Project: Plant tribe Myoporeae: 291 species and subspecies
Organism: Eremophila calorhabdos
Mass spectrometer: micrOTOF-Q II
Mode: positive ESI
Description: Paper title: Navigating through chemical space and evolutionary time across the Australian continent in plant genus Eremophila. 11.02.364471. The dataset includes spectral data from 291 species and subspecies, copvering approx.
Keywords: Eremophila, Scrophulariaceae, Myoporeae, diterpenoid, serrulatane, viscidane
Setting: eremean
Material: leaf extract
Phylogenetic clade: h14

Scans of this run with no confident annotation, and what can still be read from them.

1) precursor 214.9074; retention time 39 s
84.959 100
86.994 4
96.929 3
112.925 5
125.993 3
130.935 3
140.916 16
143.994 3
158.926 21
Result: Reads as inorganic or metal-containing ion.

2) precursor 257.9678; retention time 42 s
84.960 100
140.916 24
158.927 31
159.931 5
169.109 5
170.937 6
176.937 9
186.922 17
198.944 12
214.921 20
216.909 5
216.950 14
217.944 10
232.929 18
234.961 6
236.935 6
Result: Reads as inorganic or metal-containing ion.

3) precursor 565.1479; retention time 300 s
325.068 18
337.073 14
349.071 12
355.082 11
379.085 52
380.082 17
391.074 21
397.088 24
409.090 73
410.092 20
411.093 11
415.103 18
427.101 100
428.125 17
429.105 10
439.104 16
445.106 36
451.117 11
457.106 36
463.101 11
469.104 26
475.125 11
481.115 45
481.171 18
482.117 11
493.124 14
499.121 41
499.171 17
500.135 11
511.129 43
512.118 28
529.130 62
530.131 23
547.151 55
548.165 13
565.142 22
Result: Likely Isoschaftoside, O=c1cc(-c2ccc(O)cc2)oc2c(C3OC(CO)C(O)C(O)C3O)c(O)c(C3OCC(O)C(O)C3O)c(O)c12 or a close isomer (C26H28O14, [M+H]+). Likely class: Flavonoids. This scan alone may not settle the call.
Ranked candidates for C26H28O14 [M+H]+: Isoschaftoside, O=c1cc(-c2ccc(O)cc2)oc2c(C3OC(CO)C(O)C(O)C3O)c(O)c(C3OCC(O)C(O)C3O)c(O)c12: 0.25; Schaftoside, O=c1cc(-c2ccc(O)cc2)oc2c(C3OCC(O)C(O)C3O)c(O)c(C3OC(CO)C(O)C(O)C3O)c(O)c12: 0.22; something else: 0.53
Peak formulas, by exact mass: 325.068 = C18H13O6+; 355.082 = C19H15O7+; 379.085 = C14H19O12+ (loss of C12H10O2); 397.088 = C21H17O8+ (loss of C5H12O6); 415.103 = C21H19O9+ (loss of C5H10O5); 427.101 = C22H19O9+ (loss of C4H10O5); 463.101 = C25H19O9+ (loss of CH10O5); 475.125 = C23H23O11+ (loss of C3H6O3); 481.115 = C25H21O10+ (loss of CH8O4); 481.171 = C23H29O11+ (loss of C3O3); 499.121 = C25H23O11+ (loss of CH6O3); 529.130 = C26H25O12+ (loss of 2 H2O); 547.151 = C26H27O13+ (loss of H2O)

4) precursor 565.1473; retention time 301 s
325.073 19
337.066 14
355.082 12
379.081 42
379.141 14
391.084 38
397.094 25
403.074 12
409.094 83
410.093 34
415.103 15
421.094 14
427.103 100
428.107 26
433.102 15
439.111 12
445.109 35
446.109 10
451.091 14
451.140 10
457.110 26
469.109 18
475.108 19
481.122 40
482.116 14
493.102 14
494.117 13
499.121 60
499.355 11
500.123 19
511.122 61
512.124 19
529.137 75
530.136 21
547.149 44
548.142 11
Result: Likely Isoschaftoside, O=c1cc(-c2ccc(O)cc2)oc2c(C3OC(CO)C(O)C(O)C3O)c(O)c(C3OCC(O)C(O)C3O)c(O)c12 or a close isomer (C26H28O14, [M+H]+). Likely class: Flavonoids. This scan alone may not settle the call.
Ranked candidates for C26H28O14 [M+H]+: Isoschaftoside, O=c1cc(-c2ccc(O)cc2)oc2c(C3OC(CO)C(O)C(O)C3O)c(O)c(C3OCC(O)C(O)C3O)c(O)c12: 0.25; Schaftoside, O=c1cc(-c2ccc(O)cc2)oc2c(C3OCC(O)C(O)C3O)c(O)c(C3OC(CO)C(O)C(O)C3O)c(O)c12: 0.22; something else: 0.53
Peak formulas, by exact mass: 355.082 = C19H15O7+; 379.141 = C19H23O8+ (loss of C7H6O6); 391.084 = C15H19O12+ (loss of C11H10O2); 409.094 = C15H21O13+ (loss of C11H8O); 433.102 = C17H21O13+ (loss of C9H8O); 439.111 = C16H23O14+ (loss of C10H6); 445.109 = C22H21O10+ (loss of C4H8O4); 451.091 = C20H19O12+ (loss of C6H10O2); 457.110 = C23H21O10+ (loss of C3H8O4); 469.109 = C24H21O10+ (loss of C2H8O4); 475.108 = C19H23O14+ (loss of C7H6); 493.102 = C22H21O13+ (loss of C4H8O); 499.121 = C25H23O11+ (loss of CH6O3); 511.122 = C26H23O11+ (loss of 3 H2O); 529.137 = C26H25O12+ (loss of 2 H2O); 547.149 = C26H27O13+ (loss of H2O)

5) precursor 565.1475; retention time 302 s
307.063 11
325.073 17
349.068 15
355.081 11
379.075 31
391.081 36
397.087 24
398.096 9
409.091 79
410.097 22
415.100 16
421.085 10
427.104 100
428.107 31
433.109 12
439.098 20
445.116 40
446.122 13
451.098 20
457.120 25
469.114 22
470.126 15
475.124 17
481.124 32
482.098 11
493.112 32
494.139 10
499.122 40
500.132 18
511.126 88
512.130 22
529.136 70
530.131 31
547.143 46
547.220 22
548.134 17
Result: Likely Isoschaftoside, O=c1cc(-c2ccc(O)cc2)oc2c(C3OC(CO)C(O)C(O)C3O)c(O)c(C3OCC(O)C(O)C3O)c(O)c12 or a close isomer (C26H28O14, [M+H]+). Likely class: Flavonoids. This scan alone may not settle the call.
Ranked candidates for C26H28O14 [M+H]+: Isoschaftoside, O=c1cc(-c2ccc(O)cc2)oc2c(C3OC(CO)C(O)C(O)C3O)c(O)c(C3OCC(O)C(O)C3O)c(O)c12: 0.25; Schaftoside, O=c1cc(-c2ccc(O)cc2)oc2c(C3OCC(O)C(O)C3O)c(O)c(C3OC(CO)C(O)C(O)C3O)c(O)c12: 0.22; something else: 0.53
Peak formulas, by exact mass: 355.081 = C19H15O7+; 397.087 = C21H17O8+ (loss of C5H12O6); 415.100 = C21H19O9+ (loss of C5H10O5); 433.109 = C21H21O10+ (loss of C5H8O4); 439.098 = C23H19O9+ (loss of C3H10O5); 445.116 = C22H21O10+ (loss of C4H8O4); 451.098 = C24H19O9+ (loss of C2H10O5); 469.114 = C24H21O10+ (loss of C2H8O4); 475.124 = C23H23O11+ (loss of C3H6O3); 493.112 = C26H21O10+ (loss of H8O4); 499.122 = C25H23O11+ (loss of CH6O3); 511.126 = C26H23O11+ (loss of 3 H2O); 529.136 = C26H25O12+ (loss of 2 H2O); 547.143 = C26H27O13+ (loss of H2O)

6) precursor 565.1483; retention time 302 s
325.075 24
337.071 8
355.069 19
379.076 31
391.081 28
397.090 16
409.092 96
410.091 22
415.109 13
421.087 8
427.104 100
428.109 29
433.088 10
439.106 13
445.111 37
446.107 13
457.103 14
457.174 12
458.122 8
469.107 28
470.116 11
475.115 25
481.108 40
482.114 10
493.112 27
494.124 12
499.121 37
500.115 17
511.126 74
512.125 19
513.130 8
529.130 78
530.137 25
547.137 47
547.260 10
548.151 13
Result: Likely Isoschaftoside, O=c1cc(-c2ccc(O)cc2)oc2c(C3OC(CO)C(O)C(O)C3O)c(O)c(C3OCC(O)C(O)C3O)c(O)c12 or a close isomer (C26H28O14, [M+H]+). Likely class: Flavonoids. This scan alone may not settle the call.
Ranked candidates for C26H28O14 [M+H]+: Isoschaftoside, O=c1cc(-c2ccc(O)cc2)oc2c(C3OC(CO)C(O)C(O)C3O)c(O)c(C3OCC(O)C(O)C3O)c(O)c12: 0.25; Schaftoside, O=c1cc(-c2ccc(O)cc2)oc2c(C3OCC(O)C(O)C3O)c(O)c(C3OC(CO)C(O)C(O)C3O)c(O)c12: 0.22; something else: 0.53
Peak formulas, by exact mass: 325.075 = C11H17O11+; 337.071 = C19H13O6+; 355.069 = C15H15O10+; 397.090 = C21H17O8+ (loss of C5H12O6); 415.109 = C14H23O14+ (loss of C12H6); 421.087 = C23H17O8+ (loss of C3H12O6); 433.088 = C24H17O8+ (loss of C2H12O6); 445.111 = C22H21O10+ (loss of C4H8O4); 457.103 = C19H21O13+ (loss of C7H8O); 469.107 = C24H21O10+ (loss of C2H8O4); 481.108 = C25H21O10+ (loss of CH8O4); 493.112 = C26H21O10+ (loss of H8O4); 499.121 = C25H23O11+ (loss of CH6O3); 511.126 = C26H23O11+ (loss of 3 H2O); 529.130 = C26H25O12+ (loss of 2 H2O)

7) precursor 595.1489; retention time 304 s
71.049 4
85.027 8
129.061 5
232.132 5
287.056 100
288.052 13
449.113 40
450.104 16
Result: Ion C30H27O13+, likely [M+H]+ of C30H26O13; structure open. Likely class: Flavonoids.
Ranked candidates for C30H26O13 [M+H]+: Tiliroside, O=C(C=Cc1ccc(O)cc1)OCC1OC(Oc2c(-c3ccc(O)cc3)oc3cc(O)cc(O)c3c2=O)C(O)C(O)C1O: 0.10; buddlenoid A, O=C(C=Cc1ccc(O)cc1)OCC1OC(Oc2cc(O)c3c(=O)c(O)c(-c4ccc(O)cc4)oc3c2)C(O)C(O)C1O: 0.05; O=C(C=Cc1ccc(O)cc1)OCC1OC(Oc2cc3c(O)cc(=O)cc-3oc2-c2ccc(O)c(O)c2)C(O)C(O)C1O: 0.04; 7-O-(4-Hydroxycinnamoyl) astragalin, O=C(C=Cc1ccc(O)cc1)Oc1cc(O)c2c(=O)c(OC3OC(CO)C(O)C(O)C3O)c(-c3ccc(O)cc3)oc2c1: 0.03; something else: 0.78
Peak formulas, by exact mass: 71.049 = C4H7O+; 85.027 = C4H5O2+; 287.056 = C15H11O6+

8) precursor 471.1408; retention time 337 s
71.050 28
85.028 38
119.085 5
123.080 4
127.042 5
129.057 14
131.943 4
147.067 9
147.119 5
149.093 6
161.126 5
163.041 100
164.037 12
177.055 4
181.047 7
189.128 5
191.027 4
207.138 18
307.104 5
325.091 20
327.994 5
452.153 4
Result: Reads as metal adduct ion.

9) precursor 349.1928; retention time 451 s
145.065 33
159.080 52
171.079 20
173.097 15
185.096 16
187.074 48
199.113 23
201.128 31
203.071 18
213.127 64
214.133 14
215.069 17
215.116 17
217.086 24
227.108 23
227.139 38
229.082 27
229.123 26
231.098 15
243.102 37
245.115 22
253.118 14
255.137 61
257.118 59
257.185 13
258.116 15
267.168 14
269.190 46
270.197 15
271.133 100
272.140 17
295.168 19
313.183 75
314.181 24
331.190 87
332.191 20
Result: Probably not a sample metabolite as such: calcium adduct ion, CaC16H32NO3Na+.

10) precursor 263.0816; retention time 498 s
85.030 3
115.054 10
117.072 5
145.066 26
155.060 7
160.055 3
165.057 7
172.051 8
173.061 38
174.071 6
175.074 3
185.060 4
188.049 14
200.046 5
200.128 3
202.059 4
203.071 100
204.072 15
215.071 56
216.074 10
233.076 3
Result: Reads as metal adduct ion.

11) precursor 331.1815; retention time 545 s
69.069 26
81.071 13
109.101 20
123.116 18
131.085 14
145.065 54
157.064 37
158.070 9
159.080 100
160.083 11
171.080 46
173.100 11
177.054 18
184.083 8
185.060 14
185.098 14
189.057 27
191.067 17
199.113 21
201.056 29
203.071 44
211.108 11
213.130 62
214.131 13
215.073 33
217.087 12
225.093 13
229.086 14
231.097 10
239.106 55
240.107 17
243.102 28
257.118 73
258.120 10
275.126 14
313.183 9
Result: Probably not a sample metabolite as such: calcium adduct ion, CaC15H31O5+.

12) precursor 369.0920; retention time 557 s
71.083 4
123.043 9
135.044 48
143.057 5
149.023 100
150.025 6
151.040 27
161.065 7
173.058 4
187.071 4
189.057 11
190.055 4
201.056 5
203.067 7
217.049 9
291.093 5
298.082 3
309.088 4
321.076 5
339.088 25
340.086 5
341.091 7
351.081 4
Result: Composition C20H17O7+; not identified further. This scan alone may not settle the call.
Peak formulas, by exact mass: 123.043 = C7H7O2+; 151.040 = C8H7O3+; 201.056 = C12H9O3+ (loss of C8H8O4); 217.049 = C12H9O4+ (loss of C8H8O3); 321.076 = C19H13O5+ (loss of CH4O2); 339.088 = C19H15O6+ (loss of CH2O)

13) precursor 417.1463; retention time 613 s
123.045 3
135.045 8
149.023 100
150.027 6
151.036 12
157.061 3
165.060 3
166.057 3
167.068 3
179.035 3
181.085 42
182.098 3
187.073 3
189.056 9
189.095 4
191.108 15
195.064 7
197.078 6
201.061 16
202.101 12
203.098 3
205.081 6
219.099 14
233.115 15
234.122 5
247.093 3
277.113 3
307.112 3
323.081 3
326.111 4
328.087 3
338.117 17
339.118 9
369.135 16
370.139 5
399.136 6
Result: Probably not a sample metabolite as such: calcium adduct ion, CaC17H29O9+.

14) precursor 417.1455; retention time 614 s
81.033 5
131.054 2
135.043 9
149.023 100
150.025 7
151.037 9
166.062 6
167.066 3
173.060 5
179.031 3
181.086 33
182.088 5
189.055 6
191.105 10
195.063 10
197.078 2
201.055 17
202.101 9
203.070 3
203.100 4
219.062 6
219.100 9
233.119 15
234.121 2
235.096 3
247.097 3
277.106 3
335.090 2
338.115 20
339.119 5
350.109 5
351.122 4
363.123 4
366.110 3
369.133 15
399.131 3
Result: Probably not a sample metabolite as such: calcium adduct ion, CaC17H29O9+.

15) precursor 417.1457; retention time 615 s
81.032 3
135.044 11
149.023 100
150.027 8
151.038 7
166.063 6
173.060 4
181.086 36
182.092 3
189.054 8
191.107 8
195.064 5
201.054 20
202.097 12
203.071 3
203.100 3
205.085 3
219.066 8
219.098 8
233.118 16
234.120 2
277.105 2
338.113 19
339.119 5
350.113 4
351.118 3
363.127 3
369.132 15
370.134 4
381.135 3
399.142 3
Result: Probably not a sample metabolite as such: calcium adduct ion, CaC17H29O9+.

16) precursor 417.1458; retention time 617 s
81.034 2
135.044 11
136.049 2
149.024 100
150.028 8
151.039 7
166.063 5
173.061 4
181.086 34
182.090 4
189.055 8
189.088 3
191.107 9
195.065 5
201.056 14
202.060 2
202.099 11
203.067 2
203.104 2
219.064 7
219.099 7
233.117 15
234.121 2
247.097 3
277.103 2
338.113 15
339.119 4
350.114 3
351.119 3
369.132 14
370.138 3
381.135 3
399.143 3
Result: Probably not a sample metabolite as such: calcium adduct ion, CaC17H29O9+.
